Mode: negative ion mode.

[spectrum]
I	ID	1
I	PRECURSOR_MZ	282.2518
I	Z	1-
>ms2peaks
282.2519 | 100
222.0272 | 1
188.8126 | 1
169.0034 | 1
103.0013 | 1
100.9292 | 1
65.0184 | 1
The ion is C18H33O2-. What was isolated is the M+1 isotope of that ion. RT = 165 s Energy setting: 32.5.

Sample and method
Organism: Homo sapiens
MS platform: Thermo Q Exactive Orbitrap
Method: lipidomics, negative mode
Material: cultured CD34+-derived reticulocytes
Extract: MeOH:MeCN:H2O (5:3:2)
Title: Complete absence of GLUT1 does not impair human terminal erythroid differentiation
